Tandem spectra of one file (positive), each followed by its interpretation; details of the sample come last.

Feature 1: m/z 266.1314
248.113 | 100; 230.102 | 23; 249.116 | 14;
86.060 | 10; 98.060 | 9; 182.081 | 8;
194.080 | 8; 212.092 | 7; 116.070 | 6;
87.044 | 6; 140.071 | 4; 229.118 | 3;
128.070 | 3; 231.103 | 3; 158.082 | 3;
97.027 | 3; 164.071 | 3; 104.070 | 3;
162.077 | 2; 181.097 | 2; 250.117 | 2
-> By mass alone: 116.070 C5H10NO2+, 87.044 C4H7O2+, 86.060 C4H8NO+. Formula: undetermined. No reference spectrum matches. Eluted at 46 s.

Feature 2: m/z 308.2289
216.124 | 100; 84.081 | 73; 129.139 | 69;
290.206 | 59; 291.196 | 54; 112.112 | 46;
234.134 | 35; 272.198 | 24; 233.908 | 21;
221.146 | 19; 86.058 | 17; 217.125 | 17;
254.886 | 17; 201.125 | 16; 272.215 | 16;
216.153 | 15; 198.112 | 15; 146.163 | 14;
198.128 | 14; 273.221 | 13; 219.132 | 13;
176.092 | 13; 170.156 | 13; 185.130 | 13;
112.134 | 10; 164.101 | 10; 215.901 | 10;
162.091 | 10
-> By mass alone: 146.163 C7H20N3+, 129.139 C7H17N2+, 112.112 C7H14N+, 84.081 C5H10N+. Commonly read as 84.081 (lysine or pipecolate immonium), though other structures fit. Formula: undetermined. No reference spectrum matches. Eluted at 32 s.

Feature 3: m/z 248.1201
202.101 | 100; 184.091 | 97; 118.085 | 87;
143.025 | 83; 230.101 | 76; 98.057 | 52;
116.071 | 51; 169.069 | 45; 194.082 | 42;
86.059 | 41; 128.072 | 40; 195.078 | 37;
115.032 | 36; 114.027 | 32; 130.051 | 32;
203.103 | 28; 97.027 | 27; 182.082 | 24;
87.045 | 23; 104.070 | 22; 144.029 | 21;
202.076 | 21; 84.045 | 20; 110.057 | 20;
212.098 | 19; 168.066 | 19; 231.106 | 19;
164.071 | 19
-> Mass differences fit 2 H2O to 212.098, C2H6O to 202.076. By mass alone: 118.085 C5H12NO2+, 104.070 C4H10NO2+. Formula: undetermined. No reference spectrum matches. Eluted at 46 s.

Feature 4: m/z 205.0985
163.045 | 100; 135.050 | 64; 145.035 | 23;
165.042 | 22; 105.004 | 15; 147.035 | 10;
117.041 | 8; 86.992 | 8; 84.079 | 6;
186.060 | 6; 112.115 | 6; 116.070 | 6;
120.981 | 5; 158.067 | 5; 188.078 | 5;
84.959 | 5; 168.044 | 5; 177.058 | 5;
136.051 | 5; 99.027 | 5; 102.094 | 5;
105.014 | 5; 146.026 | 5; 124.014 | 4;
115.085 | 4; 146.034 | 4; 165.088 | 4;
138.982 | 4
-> Best ion formula, uncertain: C11H13N2O2+. Some main peaks are unassigned, so the spectrum may be mixed. Eluted at 35 s.

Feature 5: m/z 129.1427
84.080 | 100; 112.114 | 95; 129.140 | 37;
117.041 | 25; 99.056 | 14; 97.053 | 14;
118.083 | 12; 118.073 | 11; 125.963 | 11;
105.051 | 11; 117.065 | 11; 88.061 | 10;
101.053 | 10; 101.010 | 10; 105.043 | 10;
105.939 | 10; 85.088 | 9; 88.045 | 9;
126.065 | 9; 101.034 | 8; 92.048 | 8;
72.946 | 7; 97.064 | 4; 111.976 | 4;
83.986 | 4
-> Formula: undetermined. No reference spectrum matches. Eluted at 33 s.

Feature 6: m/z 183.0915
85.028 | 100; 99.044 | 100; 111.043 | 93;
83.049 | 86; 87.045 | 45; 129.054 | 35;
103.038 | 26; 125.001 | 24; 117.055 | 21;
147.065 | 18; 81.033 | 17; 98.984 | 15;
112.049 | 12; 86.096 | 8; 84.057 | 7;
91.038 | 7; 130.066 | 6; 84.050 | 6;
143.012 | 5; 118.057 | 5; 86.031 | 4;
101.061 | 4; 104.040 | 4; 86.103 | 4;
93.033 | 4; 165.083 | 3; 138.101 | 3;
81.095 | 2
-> Formula: undetermined. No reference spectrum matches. Eluted at 44 s.

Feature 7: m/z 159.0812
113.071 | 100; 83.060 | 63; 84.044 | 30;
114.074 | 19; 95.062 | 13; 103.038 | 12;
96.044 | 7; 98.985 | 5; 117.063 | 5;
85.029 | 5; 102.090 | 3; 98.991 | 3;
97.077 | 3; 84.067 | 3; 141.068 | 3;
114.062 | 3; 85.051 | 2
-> Formula: undetermined. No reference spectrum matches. Eluted at 43 s.

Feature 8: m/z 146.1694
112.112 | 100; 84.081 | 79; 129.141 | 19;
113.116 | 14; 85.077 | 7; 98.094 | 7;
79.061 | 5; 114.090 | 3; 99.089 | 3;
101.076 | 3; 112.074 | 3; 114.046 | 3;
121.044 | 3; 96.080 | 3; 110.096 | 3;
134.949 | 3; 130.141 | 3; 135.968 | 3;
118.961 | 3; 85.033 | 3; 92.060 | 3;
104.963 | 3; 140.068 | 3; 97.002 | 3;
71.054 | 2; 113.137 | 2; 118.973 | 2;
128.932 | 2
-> Mass differences fit NH3 to 129.141. Formula: undetermined. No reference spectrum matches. Eluted at 31 s.

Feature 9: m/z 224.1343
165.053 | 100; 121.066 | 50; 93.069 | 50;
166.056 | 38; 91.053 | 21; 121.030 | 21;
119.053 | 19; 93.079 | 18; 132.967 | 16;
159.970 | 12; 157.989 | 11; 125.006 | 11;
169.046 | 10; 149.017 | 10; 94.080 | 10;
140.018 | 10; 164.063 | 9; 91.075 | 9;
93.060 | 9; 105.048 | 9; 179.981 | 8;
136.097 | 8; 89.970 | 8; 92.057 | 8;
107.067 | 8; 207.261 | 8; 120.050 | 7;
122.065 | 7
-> By mass alone: 91.075 C4H11O2+. Formula: undetermined. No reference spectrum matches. Eluted at 28 s.

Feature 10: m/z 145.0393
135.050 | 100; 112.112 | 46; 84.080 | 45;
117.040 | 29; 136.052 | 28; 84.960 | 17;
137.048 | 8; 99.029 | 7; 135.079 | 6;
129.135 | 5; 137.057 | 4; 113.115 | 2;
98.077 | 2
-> Formula: undetermined. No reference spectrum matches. Eluted at 35 s.

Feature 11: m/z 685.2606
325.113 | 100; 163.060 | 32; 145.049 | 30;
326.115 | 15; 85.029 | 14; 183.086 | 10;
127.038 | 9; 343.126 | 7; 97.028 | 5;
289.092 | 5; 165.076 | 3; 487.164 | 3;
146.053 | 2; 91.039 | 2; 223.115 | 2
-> Candidate ion formulas, none certain: C32H45O14S+ (97% of fragment height). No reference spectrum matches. Eluted at 49 s.

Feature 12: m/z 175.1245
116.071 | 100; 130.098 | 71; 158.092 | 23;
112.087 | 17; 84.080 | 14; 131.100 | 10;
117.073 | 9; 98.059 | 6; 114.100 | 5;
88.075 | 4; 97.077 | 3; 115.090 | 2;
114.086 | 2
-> By mass alone: 84.080 C5H10N+. Formula: undetermined. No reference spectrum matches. Eluted at 40 s.

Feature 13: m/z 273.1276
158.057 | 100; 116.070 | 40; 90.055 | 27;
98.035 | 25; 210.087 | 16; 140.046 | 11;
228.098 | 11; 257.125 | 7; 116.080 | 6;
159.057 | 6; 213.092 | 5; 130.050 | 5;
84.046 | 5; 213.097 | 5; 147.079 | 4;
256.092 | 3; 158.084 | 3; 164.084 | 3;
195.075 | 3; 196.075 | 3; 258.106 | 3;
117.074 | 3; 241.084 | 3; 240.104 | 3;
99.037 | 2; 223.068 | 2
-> By mass alone: 116.070 C5H10NO2+, 90.055 C3H8NO2+. Formula: undetermined. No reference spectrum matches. Eluted at 46 s.

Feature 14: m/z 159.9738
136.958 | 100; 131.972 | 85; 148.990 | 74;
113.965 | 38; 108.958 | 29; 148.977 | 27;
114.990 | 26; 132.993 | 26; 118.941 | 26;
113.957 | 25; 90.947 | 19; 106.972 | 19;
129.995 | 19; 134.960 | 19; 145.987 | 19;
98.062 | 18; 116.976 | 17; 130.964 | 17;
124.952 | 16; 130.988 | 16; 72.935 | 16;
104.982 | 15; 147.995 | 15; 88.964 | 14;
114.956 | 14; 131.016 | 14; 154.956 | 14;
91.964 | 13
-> Formula: undetermined. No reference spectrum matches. Eluted at 32 s.

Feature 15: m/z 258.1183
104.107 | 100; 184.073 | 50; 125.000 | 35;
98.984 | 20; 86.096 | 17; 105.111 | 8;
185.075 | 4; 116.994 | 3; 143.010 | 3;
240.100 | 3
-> By mass alone: 104.107 C5H14NO+, 86.096 C5H12N+. Commonly read as 104.107 (choline), though other structures fit. Formula: undetermined. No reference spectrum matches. Eluted at 42 s.
